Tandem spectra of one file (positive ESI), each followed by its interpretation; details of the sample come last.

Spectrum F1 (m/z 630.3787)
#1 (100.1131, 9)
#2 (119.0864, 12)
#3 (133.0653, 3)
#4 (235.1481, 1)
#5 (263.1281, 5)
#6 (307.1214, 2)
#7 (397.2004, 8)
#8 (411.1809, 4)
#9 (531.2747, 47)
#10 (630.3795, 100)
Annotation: By mass alone: 119.0864 C9H11+, 100.1131 C6H14N+. Candidate ion formulas, none certain: C39H52NO6+ (score 0.19, explains 92%). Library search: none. Elutes at 141 s.

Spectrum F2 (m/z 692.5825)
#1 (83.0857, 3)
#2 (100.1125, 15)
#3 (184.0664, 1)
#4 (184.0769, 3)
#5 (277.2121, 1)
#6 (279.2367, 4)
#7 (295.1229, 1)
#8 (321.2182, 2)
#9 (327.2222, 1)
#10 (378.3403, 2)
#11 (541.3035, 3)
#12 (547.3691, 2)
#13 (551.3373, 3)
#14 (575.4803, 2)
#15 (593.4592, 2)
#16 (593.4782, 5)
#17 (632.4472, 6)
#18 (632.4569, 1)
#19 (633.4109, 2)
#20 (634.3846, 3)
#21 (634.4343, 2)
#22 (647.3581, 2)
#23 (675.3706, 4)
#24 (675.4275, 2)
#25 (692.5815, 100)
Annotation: By mass alone: 100.1125 C6H14N+, 83.0857 C6H11+. No confident formula. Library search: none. Elutes at 141 s.

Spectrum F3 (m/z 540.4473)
#1 (89.0610, 7)
#2 (133.0862, 13)
#3 (177.1121, 7)
#4 (221.1379, 2)
#5 (239.1493, 2)
#6 (283.1750, 2) <C12H27O7+>
#7 (327.2018, 53) <C14H31O8+>
#8 (523.4185, 11) <C28H59O8+ loss of NH3>
#9 (540.4465, 100) <C28H62NO8+ (precursor)>
Annotation: Likely formula C28H58O8 ([M+NH4]+, ion C28H62NO8+). Estimated probability 0.87. Elutes at 142 s.
Structure candidates for C28H58O8 [M+NH4]+, most likely first: CCCCCCCCCCCCCCOCCOCCOCCOCCOCCOCCOCCO (0.26); CCCCCCCCCCCCC(C)OCCOCCOCCOCCOCCOCCOCCO (in silico) (0.06); other (0.68)

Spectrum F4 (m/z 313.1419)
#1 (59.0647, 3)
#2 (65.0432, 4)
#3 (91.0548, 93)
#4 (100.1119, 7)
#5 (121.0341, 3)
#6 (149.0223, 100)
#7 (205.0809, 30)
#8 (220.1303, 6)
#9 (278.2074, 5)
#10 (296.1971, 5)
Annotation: By mass alone: 100.1119 C6H14N+, 91.0548 C7H7+. No confident formula. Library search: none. Elutes at 144 s.

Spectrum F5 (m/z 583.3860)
#1 (163.1115, 2)
#2 (203.1442, 3)
#3 (219.1749, 100) <C15H23O+>
#4 (524.3714, 2)
#5 (525.3749, 20)
#6 (583.3861, 52) <C33H51N4O5+ (precursor)>
Annotation: Ion formula probably C33H51N4O5+. Estimated probability 0.57. Elutes at 146 s.
Structure candidates for C33H47N3O5 [M+NH4]+, most likely first: CC(C)(C)c1cc(Cn2c(=O)[nH]c(=O)n(Cc3cc(C(C)(C)C)c(O)c(C(C)(C)C)c3)c2=O)cc(C(C)(C)C)c1O (0.46); other (0.54)

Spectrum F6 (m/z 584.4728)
#1 (133.0864, 2)
#2 (163.1115, 2)
#3 (203.1416, 2)
#4 (219.1751, 100) <C15H23O+>
#5 (220.1783, 80)
#6 (371.2281, 6) <C16H35O9+>
#7 (525.3750, 3)
#8 (526.3776, 12)
#9 (567.4501, 4) <C30H63O9+ loss of NH3>
#10 (584.4728, 29) <C30H66NO9+ (precursor)>
Annotation: [M+NH4]+ of C30H62O9; a weak lead is CCCCCCCCCCCCCCOCCOCCOCCOCCOCCOCCOCCOCCO or something close to it. Estimated probability 0.67. Elutes at 146 s.
Structure candidates for C30H62O9 [M+NH4]+, most likely first: CCCCCCCCCCCCCCOCCOCCOCCOCCOCCOCCOCCOCCO (0.67); other (0.33)

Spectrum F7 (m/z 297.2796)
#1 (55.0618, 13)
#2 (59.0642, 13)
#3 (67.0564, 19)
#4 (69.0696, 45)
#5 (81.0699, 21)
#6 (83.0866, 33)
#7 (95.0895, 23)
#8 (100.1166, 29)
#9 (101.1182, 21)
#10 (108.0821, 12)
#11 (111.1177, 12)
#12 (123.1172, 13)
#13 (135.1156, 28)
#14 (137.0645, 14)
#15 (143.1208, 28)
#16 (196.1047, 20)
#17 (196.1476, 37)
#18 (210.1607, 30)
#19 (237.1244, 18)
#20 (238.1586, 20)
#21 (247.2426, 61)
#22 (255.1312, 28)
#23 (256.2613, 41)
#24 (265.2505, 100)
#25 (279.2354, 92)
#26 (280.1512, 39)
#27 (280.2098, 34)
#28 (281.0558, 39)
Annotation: By mass alone: 123.1172 C9H15+, 111.1177 C8H15+, 83.0866 C6H11+, 81.0699 C6H9+, 69.0696 C5H9+. No confident formula. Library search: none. Elutes at 147 s.

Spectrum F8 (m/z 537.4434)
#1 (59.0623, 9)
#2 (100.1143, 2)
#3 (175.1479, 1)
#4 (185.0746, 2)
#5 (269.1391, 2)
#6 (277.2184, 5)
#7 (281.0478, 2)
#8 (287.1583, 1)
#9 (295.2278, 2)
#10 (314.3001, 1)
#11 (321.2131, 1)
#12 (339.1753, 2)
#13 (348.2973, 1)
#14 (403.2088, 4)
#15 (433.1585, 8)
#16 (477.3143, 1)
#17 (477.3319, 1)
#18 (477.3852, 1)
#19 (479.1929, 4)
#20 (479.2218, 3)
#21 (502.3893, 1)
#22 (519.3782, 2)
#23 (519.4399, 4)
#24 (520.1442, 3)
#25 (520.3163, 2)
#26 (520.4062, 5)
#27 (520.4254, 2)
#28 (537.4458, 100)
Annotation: Ion formula probably C28H61N2O7+. This ion alone may not settle the call. Elutes at 148 s.

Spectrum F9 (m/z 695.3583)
#1 (59.0633, 14)
#2 (100.1126, 1)
#3 (525.1804, 1) <C25H35O8P2+ loss of C10H22N2>
#4 (581.2424, 3) <C29H43O8P2+ loss of C6H14N2>
#5 (637.3052, 11) <C33H51O8P2+ loss of C2H6N2>
#6 (654.3319, 3) <C33H54NO8P2+ loss of C2H3N>
#7 (693.1459, 1)
#8 (695.3590, 100) <C35H57N2O8P2+ (precursor)>
Annotation: Ion formula probably C35H57N2O8P2+. This ion alone may not settle the call. Estimated probability 0.74. Elutes at 151 s.

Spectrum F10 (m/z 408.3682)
#1 (89.0609, 17)
#2 (133.0861, 17)
#3 (151.0963, 5) <C6H15O4+>
#4 (177.1129, 6)
#5 (195.1232, 100) <C8H19O5+>
#6 (391.3441, 66) <C22H47O5+ loss of NH3>
#7 (408.3715, 49) <C22H50NO5+ (precursor)>
Annotation: [M+NH4]+ of C22H46O5; a weak lead is 2-[2-[2-(2-tetradecoxyethoxy)ethoxy]ethoxy]ethanol, CCCCCCCCCCCCCCOCCOCCOCCOCCO or something close to it. Estimated probability 0.51. Elutes at 152 s.
Structure candidates for C22H46O5 [M+NH4]+, most likely first: 2-[2-[2-(2-tetradecoxyethoxy)ethoxy]ethoxy]ethanol, CCCCCCCCCCCCCCOCCOCCOCCOCCO (0.51); other (0.49)

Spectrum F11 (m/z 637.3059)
#1 (337.0244, 7)
#2 (393.0879, 7) <C15H23O8P2+>
#3 (469.1181, 4) <C21H27O8P2+ loss of C12H24>
#4 (525.1810, 22) <C25H35O8P2+ loss of C8H16>
#5 (581.2435, 68) <C29H43O8P2+ loss of C4H8>
#6 (637.3052, 100) <C33H51O8P2+ (precursor)>
Annotation: Ion formula probably C33H51O8P2+. This ion alone may not settle the call. Estimated probability 0.76. Elutes at 152 s.

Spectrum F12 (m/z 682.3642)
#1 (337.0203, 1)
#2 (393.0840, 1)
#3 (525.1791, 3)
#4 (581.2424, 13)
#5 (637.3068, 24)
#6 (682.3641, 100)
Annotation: Neutral losses: C2H7N to 637.3068. Candidate ion formulas, none certain: C31H56NO15+ (score 0.45, explains 93%); C35H56NO10S+ (score 0.08, explains 100%). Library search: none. Elutes at 153 s.

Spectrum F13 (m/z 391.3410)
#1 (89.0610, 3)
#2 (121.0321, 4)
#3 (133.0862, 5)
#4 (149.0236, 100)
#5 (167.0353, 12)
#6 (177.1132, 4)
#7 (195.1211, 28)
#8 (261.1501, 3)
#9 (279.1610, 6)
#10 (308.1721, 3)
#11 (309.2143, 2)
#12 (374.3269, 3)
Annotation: Ion formula C22H47O5+; adduct and structure open. A better scan would help confirm this. Elutes at 154 s.

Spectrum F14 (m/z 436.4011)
#1 (89.0578, 1)
#2 (100.1157, 2)
#3 (133.0847, 3)
#4 (133.0903, 1)
#5 (149.0240, 1)
#6 (195.1229, 15) <C8H19O5+>
#7 (353.1904, 3)
#8 (391.2869, 1)
#9 (391.3443, 13) <C22H47O5+ loss of C2H7N>
#10 (436.3987, 100) <C24H54NO5+ (precursor)>
Annotation: [M+NH4]+ of C24H50O5; a weak lead is 2-[2-[2-(2-hexadecoxyethoxy)ethoxy]ethoxy]ethanol, CCCCCCCCCCCCCCCCOCCOCCOCCOCCO or something close to it. Estimated probability 0.69. Elutes at 155 s.
Structure candidates for C24H50O5 [M+NH4]+, most likely first: 2-[2-[2-(2-hexadecoxyethoxy)ethoxy]ethoxy]ethanol, CCCCCCCCCCCCCCCCOCCOCCOCCOCCO (0.69); other (0.31)

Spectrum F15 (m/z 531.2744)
#1 (91.0553, 1)
#2 (119.0861, 64) <C9H11+>
#3 (133.0655, 12) <C9H9O+>
#4 (135.0805, 2)
#5 (235.1487, 3) <C18H19+>
#6 (237.1631, 1)
#7 (243.1014, 2)
#8 (263.1280, 10) <C15H19O4+>
#9 (307.1176, 5) <C16H19O6+>
#10 (397.2030, 11) <C24H29O5+ loss of C9H10O>
#11 (411.1821, 8) <C24H27O6+ loss of C9H12>
#12 (531.2753, 100) <C33H39O6+ (precursor)>
Annotation: Ion formula probably C33H39O6+. This ion alone may not settle the call. Estimated probability 0.83. Elutes at 155 s.

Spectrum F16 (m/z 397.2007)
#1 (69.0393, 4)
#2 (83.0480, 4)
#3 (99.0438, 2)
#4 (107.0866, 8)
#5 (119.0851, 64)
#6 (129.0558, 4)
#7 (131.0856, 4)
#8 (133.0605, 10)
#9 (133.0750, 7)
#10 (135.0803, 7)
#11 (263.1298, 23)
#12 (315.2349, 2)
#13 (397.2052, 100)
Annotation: By mass alone: 131.0856 C10H11+, 129.0558 C6H9O3+, 119.0851 C9H11+, 107.0866 C8H11+. No confident formula. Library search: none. Elutes at 157 s.

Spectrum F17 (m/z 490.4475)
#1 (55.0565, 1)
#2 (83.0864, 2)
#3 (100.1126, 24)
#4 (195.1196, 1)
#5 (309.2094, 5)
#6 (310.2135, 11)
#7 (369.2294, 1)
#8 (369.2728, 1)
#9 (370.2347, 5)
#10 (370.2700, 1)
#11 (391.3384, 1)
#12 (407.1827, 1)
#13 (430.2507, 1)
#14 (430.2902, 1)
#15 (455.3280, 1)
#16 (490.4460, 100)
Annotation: By mass alone: 100.1126 C6H14N+, 83.0864 C6H11+. No confident formula. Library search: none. Elutes at 157 s.

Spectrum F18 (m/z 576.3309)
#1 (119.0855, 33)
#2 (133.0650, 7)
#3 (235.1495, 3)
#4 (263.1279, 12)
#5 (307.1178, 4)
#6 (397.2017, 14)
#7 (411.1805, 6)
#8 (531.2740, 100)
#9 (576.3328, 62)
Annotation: Neutral losses: C2H7N to 531.2740. By mass alone: 119.0855 C9H11+. Candidate ion formulas, none certain: C28H51NO9P+ (score 0.31, explains 100%); C35H46NO6+ (score 0.12, explains 100%). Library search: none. Elutes at 158 s.

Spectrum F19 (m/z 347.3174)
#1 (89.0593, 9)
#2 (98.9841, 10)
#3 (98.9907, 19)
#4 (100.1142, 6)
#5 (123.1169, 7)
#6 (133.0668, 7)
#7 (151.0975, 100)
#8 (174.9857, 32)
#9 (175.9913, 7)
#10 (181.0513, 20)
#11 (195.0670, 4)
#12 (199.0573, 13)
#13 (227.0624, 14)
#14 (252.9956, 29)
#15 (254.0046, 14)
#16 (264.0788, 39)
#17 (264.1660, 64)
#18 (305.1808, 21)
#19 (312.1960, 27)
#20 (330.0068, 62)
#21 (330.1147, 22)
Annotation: Ion formula probably C20H43O4+. A better scan would help confirm this. Elutes at 160 s.

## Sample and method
Species: Homo sapiens
This injection: method: reversed-phase LC-MS, positive mode, QTOF; clinical group: scleroderma, low risk of PAH; treatment: peak exercise; material: plasma
Project: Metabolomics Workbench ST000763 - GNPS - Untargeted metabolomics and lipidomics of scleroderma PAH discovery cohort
